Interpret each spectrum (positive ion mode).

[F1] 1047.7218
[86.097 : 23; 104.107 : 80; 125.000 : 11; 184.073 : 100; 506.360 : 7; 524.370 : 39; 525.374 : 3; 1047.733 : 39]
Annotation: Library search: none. Formula: undetermined. By mass alone: 104.107 C5H14NO+, 86.097 C5H12N+. Retention 299 s.

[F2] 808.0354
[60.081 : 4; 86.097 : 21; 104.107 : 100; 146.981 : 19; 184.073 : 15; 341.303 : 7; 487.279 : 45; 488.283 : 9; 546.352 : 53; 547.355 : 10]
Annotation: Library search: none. Formula: undetermined. By mass alone: 104.107 C5H14NO+, 86.097 C5H12N+. Retention 300 s.

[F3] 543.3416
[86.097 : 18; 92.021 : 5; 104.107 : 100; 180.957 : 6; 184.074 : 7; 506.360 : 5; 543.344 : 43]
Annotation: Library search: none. Formula candidates: C31H47N2O6+ 0.10. By mass alone: 104.107 C5H14NO+, 86.097 C5H12N+. Retention 301 s.

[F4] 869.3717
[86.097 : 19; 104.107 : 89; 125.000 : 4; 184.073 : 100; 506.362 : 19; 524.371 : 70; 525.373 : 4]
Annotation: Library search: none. Formula: undetermined. By mass alone: 104.107 C5H14NO+, 86.097 C5H12N+. Retention 304 s.

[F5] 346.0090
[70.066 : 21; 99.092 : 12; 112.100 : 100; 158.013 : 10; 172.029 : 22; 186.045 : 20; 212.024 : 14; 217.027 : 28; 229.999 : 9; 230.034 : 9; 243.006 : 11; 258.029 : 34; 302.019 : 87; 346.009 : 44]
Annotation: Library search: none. Formula: undetermined. Mass differences fit CO2 to 302.019. By mass alone: 99.092 C5H11N2+, 70.066 C4H8N+. Retention 305 s.

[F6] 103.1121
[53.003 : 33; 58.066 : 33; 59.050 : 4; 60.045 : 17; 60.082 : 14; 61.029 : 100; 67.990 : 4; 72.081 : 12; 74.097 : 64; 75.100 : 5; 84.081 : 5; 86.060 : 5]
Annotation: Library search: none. Formula: undetermined. By mass alone: 74.097 C4H12N+, 72.081 C4H10N+. Retention 312 s.

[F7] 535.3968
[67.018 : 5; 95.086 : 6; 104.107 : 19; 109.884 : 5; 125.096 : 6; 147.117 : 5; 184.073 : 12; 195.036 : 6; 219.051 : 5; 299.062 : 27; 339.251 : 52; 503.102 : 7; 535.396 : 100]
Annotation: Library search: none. Formula: undetermined. By mass alone: 147.117 C11H15+, 104.107 C5H14NO+, 95.086 C7H11+, 67.018 C4H3O+. Retention 313 s.

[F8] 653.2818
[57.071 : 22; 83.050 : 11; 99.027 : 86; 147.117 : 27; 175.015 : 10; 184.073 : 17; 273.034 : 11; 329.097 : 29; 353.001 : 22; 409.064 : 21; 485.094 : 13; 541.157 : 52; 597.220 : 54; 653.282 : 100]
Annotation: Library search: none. Formula: undetermined. Mass differences fit C4H8 to 597.220. By mass alone: 83.050 C5H7O+. Retention 314 s.

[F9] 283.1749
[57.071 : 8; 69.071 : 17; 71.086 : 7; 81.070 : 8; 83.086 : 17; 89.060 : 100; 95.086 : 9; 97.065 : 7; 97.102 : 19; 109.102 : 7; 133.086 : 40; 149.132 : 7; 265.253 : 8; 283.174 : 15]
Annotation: Likely Hexaethylene glycol, OCCOCCOCCOCCOCCOCCO (C12H26O7, [M+H]+). Likely class: Organooxygen compounds. Confidence 0.84. Retention 317 s.
Structure candidates for C12H26O7 [M+H]+, most likely first: Hexaethylene glycol, OCCOCCOCCOCCOCCOCCO, p=0.84 | not listed, p=0.16
Peaks: 283.174: C12H27O7+ (precursor) | 149.132: C11H17+ (loss of CH10O7) | 133.086: C6H13O3+ from *CCOCCOCCO | 109.102: C8H13+ (loss of C4H14O7) | 97.102: C7H13+ (loss of C5H14O7) | 97.065: C6H9O+ (loss of C6H18O6) | 95.086: C7H11+ (loss of C5H16O7) | 89.060: C4H9O2+ from *CCOCCO | 83.086: C6H11+ | 81.070: C6H9+ | 71.086: C5H11+ | 69.071: C5H9+ | 57.071: C4H9+

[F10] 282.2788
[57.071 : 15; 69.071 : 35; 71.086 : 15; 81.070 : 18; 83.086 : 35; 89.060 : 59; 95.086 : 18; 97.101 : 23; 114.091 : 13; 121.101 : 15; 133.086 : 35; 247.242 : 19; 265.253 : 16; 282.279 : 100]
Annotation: Ion formula C18H36NO+; adduct and structure open. Likely class: Fatty Acyls. Confidence 1.00. Retention 318 s.
Peaks: 282.279: C18H36NO+ (precursor) | 265.253: C18H33O+ (loss of NH3) | 247.242: C18H31+ (loss of H2O + NH3) | 121.101: C9H13+ (loss of C9H23NO) | 114.091: C6H12NO+ (loss of C12H24) | 97.101: C7H13+ (loss of C11H23NO) | 95.086: C7H11+ (loss of C11H25NO) | 83.086: C6H11+ (loss of C12H25NO) | 81.070: C6H9+ | 71.086: C5H11+ | 69.071: C5H9+ | 57.071: C4H9+

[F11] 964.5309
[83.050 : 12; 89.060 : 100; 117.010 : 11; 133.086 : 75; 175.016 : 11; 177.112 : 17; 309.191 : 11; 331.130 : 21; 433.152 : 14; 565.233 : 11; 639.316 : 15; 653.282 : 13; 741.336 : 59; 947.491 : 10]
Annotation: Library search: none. Formula: undetermined. By mass alone: 89.060 C4H9O2+, 83.050 C5H7O+. Retention 319 s.

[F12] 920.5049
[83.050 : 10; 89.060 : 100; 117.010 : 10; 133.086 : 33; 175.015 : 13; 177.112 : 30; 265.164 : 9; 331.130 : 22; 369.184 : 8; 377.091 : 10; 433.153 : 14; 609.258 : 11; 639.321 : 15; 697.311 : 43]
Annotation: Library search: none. Formula: undetermined. By mass alone: 133.086 C6H13O3+, 89.060 C4H9O2+, 83.050 C5H7O+. Retention 325 s.

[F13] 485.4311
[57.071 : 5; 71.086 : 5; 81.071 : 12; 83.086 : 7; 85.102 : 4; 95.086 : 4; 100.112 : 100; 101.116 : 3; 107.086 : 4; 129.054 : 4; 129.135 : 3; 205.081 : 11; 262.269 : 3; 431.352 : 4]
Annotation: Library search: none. Formula candidates: C28H57N2O4+ 0.66. If right, neutral C28H56N2O4, [M+H]+. Assuming C28H57N2O4+: assigned ions: 107.086 C8H11+, 100.112 C6H14N+, 95.086 C7H11+, 85.102 C6H13+, 83.086 C6H11+, 81.071 C6H9+, 71.086 C5H11+, 57.071 C4H9+. Retention 327 s.

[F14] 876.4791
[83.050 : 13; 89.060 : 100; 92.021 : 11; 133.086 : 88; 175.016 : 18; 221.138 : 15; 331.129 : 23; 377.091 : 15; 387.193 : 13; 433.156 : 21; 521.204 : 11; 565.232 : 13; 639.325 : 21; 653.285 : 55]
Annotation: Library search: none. Formula: undetermined. By mass alone: 133.086 C6H13O3+, 89.060 C4H9O2+, 83.050 C5H7O+. Retention 329 s.

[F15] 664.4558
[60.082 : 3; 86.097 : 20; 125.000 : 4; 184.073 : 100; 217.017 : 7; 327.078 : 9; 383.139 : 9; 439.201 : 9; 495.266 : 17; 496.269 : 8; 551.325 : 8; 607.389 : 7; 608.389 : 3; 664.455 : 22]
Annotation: Best ion formula, uncertain: C34H67NO9P+. Likely class: Glycerophospholipids. Confidence 0.87. Retention 330 s.
Peaks: 664.455: C34H67NO9P+ (precursor) | 184.073: C5H15NO4P+ | 86.097: C5H12N+

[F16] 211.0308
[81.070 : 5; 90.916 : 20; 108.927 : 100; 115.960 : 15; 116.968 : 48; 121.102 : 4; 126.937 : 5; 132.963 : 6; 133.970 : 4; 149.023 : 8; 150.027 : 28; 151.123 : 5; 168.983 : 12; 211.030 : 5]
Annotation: Likely inorganic or metal-containing ion. Confidence 0.80. Retention 333 s.

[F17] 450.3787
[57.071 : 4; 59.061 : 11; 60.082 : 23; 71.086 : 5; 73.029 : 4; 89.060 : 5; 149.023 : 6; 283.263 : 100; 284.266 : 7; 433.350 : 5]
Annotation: Ion formula C24H52NO6+; adduct and structure open. Much of the strong signal is not assigned to this ion. Retention 338 s.

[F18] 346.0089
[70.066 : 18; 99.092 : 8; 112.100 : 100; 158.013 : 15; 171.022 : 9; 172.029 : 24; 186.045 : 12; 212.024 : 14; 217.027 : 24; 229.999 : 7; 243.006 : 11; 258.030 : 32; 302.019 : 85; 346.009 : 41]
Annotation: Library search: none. Formula: undetermined. Mass differences fit CO2 to 302.019. By mass alone: 99.092 C5H11N2+, 70.066 C4H8N+. Retention 341 s.

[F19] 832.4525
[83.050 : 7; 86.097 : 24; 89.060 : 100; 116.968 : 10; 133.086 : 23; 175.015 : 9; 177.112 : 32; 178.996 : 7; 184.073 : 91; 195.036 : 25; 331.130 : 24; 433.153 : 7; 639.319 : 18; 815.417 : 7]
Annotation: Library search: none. Formula: undetermined. By mass alone: 133.086 C6H13O3+, 89.060 C4H9O2+, 86.097 C5H12N+, 83.050 C5H7O+. Retention 342 s.

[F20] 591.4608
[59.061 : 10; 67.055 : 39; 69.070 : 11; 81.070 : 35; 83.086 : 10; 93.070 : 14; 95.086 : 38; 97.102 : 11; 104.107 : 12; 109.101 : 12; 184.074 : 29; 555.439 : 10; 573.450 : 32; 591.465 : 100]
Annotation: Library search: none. Formula: undetermined. By mass alone: 109.101 C8H13+, 104.107 C5H14NO+, 97.102 C7H13+, 95.086 C7H11+, 93.070 C7H9+, 83.086 C6H11+, 81.070 C6H9+, 69.070 C5H9+, 67.055 C5H7+, 59.061 C2H7N2+. Retention 347 s.

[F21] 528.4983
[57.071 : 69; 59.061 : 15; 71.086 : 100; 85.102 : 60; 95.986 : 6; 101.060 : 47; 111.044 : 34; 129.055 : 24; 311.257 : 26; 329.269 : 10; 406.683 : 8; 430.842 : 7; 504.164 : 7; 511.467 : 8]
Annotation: C32H66NO4+; most likely C32H62O4 as [M+NH4]+. No structure assigned. Likely class: Fatty Acyls. Confidence 0.88. Retention 348 s.
Structure candidates for C32H62O4 [M+NH4]+, most likely first: bis(11-methyldodecyl) hexanedioate, CC(C)CCCCCCCCCCOC(=O)CCCCC(=O)OCCCCCCCCCCC(C)C, p=0.16 | ditridecyl hexanedioate, CCCCCCCCCCCCCOC(=O)CCCCC(=O)OCCCCCCCCCCCCC, p=0.12 | not listed, p=0.72
Peaks: 329.269: C19H37O4+ (loss of C13H29N) | 129.055: C6H9O3+ | 111.044: C6H7O2+ | 101.060: C5H9O2+ | 85.102: C6H13+ | 71.086: C5H11+ | 57.071: C4H9+

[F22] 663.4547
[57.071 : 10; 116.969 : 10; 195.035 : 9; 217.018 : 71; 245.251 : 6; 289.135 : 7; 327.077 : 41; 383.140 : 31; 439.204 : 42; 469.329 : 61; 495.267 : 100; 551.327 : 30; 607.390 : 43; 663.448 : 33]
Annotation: Ion formula C42H64O4P+; adduct and structure open. A better scan would help confirm this. Retention 354 s.

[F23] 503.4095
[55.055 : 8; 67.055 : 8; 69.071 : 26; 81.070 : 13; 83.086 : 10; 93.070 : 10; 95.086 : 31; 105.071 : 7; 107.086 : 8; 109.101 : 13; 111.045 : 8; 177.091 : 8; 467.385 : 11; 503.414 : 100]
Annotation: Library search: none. Formula candidates: C32H55O4+ 0.82. If right, neutral C32H54O4, [M+H]+. Assuming C32H55O4+: fragment formulas: 177.091 C11H13O2+, 111.045 C6H7O2+, 109.101 C8H13+, 107.086 C8H11+, 105.071 C8H9+, 95.086 C7H11+, 93.070 C7H9+, 83.086 C6H11+, 81.070 C6H9+, 69.071 C5H9+, 67.055 C5H7+, 55.055 C4H7+. Retention 356 s.

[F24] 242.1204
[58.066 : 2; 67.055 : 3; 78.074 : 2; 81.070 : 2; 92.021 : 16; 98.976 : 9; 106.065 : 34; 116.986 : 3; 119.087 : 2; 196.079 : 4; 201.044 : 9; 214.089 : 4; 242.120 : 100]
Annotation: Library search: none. Formula: undetermined. Mass differences fit C2H4 to 214.089, C2H6O to 196.079. By mass alone: 106.065 C7H8N+, 81.070 C6H9+, 67.055 C5H7+. Retention 358 s.

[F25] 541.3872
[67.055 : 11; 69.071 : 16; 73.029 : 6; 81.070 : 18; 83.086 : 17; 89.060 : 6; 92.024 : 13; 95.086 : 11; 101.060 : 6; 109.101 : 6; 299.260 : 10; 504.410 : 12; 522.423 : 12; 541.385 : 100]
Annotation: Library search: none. Formula: undetermined. By mass alone: 109.101 C8H13+, 101.060 C5H9O2+, 95.086 C7H11+, 89.060 C4H9O2+, 83.086 C6H11+, 81.070 C6H9+, 73.029 C3H5O2+, 69.071 C5H9+, 67.055 C5H7+. Retention 361 s.

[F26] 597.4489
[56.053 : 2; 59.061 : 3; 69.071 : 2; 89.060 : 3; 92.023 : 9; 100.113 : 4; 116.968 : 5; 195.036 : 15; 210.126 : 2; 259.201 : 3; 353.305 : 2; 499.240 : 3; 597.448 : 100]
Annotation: Ion formula C36H62NaO5+; adduct and structure open. This ion alone may not settle the call. Retention 365 s.

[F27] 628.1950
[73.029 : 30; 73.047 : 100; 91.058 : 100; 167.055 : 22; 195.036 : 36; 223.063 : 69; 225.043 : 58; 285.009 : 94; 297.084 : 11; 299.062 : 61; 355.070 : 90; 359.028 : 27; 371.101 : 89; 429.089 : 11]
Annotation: Likely siloxane background ion. Confidence 0.95. Retention 367 s.

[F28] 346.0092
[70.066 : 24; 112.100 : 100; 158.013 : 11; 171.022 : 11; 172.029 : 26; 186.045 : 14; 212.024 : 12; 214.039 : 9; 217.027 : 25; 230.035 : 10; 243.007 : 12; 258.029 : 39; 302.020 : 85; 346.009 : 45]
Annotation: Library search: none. Formula: undetermined. Mass differences fit CO2 to 302.020. By mass alone: 70.066 C4H8N+. Retention 376 s.

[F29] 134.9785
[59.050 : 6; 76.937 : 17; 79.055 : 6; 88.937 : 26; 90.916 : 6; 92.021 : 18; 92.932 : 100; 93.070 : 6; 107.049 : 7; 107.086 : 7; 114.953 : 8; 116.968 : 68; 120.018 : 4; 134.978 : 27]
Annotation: Likely inorganic or metal-containing ion. Confidence 0.80. Retention 378 s.

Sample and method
Acquired on: Q-Exactive MS
Study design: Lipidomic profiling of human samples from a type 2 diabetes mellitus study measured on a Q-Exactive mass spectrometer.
Run type: pooled QC
Project: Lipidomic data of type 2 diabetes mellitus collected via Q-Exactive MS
Tags: metabolomics
Accession: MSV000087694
